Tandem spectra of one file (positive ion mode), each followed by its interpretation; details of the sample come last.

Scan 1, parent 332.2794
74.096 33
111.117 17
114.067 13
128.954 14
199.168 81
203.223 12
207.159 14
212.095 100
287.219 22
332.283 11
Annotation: Small ions: 111.117 C8H15+, 74.096 C4H12N+. No confident formula. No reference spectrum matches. Observed at 1086 s.

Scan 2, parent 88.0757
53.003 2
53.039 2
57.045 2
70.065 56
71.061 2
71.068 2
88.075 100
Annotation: Small ions: 70.065 C4H8N+. Often a marker: 70.065 (proline immonium); isomers are possible. No confident formula. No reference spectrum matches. Observed at 972 s.

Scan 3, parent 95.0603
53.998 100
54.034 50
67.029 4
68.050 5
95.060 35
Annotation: Small ions: 68.050 C4H6N+, 54.034 C3H4N+. No confident formula. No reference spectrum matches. Observed at 1410 s.

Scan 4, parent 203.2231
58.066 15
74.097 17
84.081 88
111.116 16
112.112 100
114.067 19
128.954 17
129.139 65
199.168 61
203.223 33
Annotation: Small ions: 129.139 C7H17N2+, 74.097 C4H12N+, 58.066 C3H8N+. No confident formula. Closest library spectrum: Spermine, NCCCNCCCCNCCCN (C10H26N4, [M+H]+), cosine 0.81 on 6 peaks; too weak to name it. Observed at 1251 s.

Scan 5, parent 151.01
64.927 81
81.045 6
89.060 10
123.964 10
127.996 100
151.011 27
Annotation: No confident formula. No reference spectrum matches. Observed at 1414 s.

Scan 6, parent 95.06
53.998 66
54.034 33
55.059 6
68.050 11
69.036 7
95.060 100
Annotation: Small ions: 68.050 C4H6N+, 54.034 C3H4N+. No confident formula. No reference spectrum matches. Observed at 1085 s.

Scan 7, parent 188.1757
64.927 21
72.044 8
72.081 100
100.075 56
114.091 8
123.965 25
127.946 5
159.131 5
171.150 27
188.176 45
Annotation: Small ions: 171.150 C9H19N2O+, 114.091 C6H12NO+, 100.075 C5H10NO+, 72.081 C4H10N+, 72.044 C3H6NO+. No confident formula. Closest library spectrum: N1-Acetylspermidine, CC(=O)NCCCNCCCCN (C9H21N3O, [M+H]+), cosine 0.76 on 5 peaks; too weak to name it. Observed at 947 s.

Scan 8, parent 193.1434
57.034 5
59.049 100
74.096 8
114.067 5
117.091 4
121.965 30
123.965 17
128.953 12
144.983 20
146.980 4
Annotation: Small ions: 74.096 C4H12N+, 59.049 C3H7O+. No confident formula. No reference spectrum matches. Observed at 1426 s.

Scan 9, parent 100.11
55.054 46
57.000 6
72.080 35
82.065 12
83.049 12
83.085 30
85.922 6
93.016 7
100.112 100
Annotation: Small ions: 83.085 C6H11+, 72.080 C4H10N+. No confident formula. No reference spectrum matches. Observed at 1416 s.

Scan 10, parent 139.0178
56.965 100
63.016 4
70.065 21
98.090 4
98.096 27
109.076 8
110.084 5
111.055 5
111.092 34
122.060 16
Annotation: Reads as inorganic or metal-containing ion. Confidence 0.80. Observed at 1391 s.

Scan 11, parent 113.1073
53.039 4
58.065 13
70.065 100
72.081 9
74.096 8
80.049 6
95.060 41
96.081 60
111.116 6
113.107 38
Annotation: Small ions: 96.081 C6H10N+, 72.081 C4H10N+, 70.065 C4H8N+, 58.065 C3H8N+. Often a marker: 70.065 (proline immonium); isomers are possible. No confident formula. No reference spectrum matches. Observed at 1436 s.

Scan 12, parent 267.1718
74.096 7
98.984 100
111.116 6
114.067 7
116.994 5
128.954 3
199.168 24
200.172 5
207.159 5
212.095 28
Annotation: Small ions: 111.116 C8H15+, 74.096 C4H12N+. No confident formula. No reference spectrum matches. Observed at 1221 s.

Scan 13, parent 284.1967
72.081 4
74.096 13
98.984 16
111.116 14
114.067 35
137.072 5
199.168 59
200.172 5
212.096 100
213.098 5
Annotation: Small ions: 111.116 C8H15+, 74.096 C4H12N+. No confident formula. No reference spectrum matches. Observed at 1351 s.

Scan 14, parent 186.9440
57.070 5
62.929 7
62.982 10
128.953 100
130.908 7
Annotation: Reads as inorganic or metal-containing ion. Confidence 0.65. Observed at 1382 s.

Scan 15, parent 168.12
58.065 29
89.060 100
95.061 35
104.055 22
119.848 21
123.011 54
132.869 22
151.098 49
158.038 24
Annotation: No confident formula. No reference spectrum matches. Observed at 1372 s.

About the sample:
Organism or sample type: Homo sapiens
MS platform: Q Exactive
Material: urine
Method: pHILIC, Q Exactive, positive mode MS/MS
Smoking: NonSmoker
Extract: chloroform/methanol/water (1:3:1)
Clinical group: resistant hypertension patients
Project: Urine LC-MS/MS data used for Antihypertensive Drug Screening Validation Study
